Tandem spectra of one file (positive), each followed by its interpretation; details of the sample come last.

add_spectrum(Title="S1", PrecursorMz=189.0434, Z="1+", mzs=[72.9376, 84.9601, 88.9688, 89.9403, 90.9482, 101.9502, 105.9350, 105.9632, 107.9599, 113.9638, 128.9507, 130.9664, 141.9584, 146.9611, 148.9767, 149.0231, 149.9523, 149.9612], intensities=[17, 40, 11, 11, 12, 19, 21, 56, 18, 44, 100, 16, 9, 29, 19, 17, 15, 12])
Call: Reads as iron adduct ion (FeC4H13N4O+). Confidence 0.94. tR 25.3 min.

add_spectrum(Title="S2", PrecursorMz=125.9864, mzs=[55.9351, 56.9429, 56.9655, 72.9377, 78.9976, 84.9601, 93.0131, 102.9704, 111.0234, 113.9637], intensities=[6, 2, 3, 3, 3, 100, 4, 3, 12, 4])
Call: Reads as inorganic or metal-containing ion. Confidence 0.80. tR 25.5 min.

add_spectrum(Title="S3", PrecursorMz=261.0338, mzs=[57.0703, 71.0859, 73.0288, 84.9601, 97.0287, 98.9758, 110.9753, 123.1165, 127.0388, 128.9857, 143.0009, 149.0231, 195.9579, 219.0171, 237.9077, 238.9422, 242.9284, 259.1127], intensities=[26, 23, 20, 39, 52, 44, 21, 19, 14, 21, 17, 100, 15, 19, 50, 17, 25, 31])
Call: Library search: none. No confident formula. By mass alone: 149.0231 C8H5O3+, 73.0288 C3H5O2+, 57.0703 C4H9+. Commonly read as 149.0231 (phthalate), though other structures fit. tR 25.5 min.

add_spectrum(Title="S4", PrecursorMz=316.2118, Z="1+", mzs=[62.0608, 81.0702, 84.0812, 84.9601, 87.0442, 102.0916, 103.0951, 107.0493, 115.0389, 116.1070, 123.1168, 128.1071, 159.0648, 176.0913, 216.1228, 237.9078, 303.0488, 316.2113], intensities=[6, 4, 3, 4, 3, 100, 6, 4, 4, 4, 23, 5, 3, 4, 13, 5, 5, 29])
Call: [M+H]+ of C16H29NO5; a weak lead is COC(=O)CCC(=O)OCCN1C(C)(C)CC(O)CC1(C)C or something close to it. Confidence 0.52. tR 25.6 min.
Structure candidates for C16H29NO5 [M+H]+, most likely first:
  COC(=O)CCC(=O)OCCN1C(C)(C)CC(O)CC1(C)C: 21%
  C=C(CC(=O)OC)OOCCN1C(C)(C)CC(O)CC1(C)C: 6%
  COC(=O)CCC(=O)OCCN1C(C)(C)CCC(O)C1(C)C: 5%
  COC(=O)CCC(=O)OC1CC(C)(C)N(CCO)C(C)(C)C1 (in silico): 3%
  something else: 65%

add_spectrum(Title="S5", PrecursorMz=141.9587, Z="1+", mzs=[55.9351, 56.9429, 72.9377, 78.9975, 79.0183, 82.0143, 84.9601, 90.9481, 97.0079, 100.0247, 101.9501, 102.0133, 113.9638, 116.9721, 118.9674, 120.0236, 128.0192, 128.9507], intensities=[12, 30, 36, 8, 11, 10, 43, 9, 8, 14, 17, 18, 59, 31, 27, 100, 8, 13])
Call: Reads as inorganic or metal-containing ion. Confidence 0.65. tR 25.6 min.

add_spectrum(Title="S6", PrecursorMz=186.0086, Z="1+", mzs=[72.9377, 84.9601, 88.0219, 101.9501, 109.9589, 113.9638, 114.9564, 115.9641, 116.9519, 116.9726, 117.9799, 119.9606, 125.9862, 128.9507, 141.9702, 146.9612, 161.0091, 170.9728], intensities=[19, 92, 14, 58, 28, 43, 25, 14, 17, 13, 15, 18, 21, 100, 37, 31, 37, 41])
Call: Reads as inorganic or metal-containing ion. Confidence 0.80. tR 25.5 min.

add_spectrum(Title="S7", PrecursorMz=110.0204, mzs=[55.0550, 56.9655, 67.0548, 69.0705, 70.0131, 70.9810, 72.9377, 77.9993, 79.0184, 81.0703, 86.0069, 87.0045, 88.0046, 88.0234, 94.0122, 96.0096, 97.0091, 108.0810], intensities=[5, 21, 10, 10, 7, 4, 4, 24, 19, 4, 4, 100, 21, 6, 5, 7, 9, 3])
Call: Reads as magnesium adduct ion (MgC2H4N3O+). This scan alone may not settle the call. Confidence 0.89. tR 25.5 min.

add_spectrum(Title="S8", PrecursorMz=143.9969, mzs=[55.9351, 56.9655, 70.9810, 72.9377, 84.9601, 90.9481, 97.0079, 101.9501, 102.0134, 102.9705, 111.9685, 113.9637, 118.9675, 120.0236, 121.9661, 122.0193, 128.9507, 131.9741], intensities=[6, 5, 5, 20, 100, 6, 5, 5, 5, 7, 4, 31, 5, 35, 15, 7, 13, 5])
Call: Reads as inorganic or metal-containing ion. Confidence 0.80. tR 25.6 min.

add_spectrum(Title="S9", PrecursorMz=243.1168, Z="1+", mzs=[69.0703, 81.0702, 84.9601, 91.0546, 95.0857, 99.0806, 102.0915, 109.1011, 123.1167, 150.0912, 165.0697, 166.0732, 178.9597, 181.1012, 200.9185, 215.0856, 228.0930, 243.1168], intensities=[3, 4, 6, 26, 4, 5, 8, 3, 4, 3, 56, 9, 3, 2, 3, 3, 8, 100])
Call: Tentative composition C19H15+. Confidence 0.78. tR 25.6 min.
Structure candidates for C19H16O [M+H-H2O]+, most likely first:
  Triphenylmethanol, OC(c1ccccc1)(c1ccccc1)c1ccccc1: 34%
  something else: 66%

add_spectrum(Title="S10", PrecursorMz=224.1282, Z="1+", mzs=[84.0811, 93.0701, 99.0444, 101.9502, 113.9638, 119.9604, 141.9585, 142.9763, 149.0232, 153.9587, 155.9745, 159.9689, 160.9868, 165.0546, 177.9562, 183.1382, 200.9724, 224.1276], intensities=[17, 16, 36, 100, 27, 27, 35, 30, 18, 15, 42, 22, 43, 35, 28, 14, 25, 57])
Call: Tentative composition C12H18NO3+. Some main peaks are unassigned, so the spectrum may be mixed. tR 25.6 min.

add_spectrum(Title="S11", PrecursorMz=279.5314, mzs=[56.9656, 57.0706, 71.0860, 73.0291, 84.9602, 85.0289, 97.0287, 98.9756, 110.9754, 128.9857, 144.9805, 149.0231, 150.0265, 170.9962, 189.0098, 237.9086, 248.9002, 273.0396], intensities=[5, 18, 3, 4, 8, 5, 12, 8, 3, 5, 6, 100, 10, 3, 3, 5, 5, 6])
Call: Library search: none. No confident formula. tR 25.3 min.

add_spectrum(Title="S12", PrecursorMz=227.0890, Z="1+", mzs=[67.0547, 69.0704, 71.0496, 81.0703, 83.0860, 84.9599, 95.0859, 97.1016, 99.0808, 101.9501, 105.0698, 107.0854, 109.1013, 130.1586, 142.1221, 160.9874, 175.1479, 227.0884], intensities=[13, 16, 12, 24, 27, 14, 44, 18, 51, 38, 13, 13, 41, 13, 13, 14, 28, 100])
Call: Likely formula C9H16O5 ([M+Na]+, ion C9H16NaO5+). Confidence 0.82. tR 25.6 min.

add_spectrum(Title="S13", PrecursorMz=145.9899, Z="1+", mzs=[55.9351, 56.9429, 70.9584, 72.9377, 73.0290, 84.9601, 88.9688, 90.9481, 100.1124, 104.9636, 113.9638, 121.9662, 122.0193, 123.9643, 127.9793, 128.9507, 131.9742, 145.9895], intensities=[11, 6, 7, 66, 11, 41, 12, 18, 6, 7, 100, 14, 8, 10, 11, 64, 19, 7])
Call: Reads as inorganic or metal-containing ion. Confidence 0.80. tR 25.5 min.

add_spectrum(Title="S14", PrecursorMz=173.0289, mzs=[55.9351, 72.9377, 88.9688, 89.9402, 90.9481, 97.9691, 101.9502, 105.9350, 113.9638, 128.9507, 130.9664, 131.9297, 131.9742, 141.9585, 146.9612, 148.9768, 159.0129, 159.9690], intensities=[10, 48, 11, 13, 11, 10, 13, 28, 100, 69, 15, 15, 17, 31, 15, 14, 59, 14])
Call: Reads as inorganic or metal-containing ion. Confidence 0.80. tR 25.5 min.

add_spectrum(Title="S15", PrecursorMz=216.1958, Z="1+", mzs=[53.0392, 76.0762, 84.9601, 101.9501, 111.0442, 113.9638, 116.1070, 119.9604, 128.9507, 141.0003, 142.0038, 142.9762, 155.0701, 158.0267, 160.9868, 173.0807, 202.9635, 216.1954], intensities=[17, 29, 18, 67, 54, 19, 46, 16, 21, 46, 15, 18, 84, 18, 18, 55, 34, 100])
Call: Tentative composition C12H26NO2+. Some main peaks are unassigned, so the spectrum may be mixed. tR 25.3 min.

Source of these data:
Organism or sample type: Nelumbo nucifera
Instrument: Q Exactive
Study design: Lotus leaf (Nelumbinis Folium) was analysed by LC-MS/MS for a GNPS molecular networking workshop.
Material: leaf
Method: Q Exactive
Study: Workshop molecular network
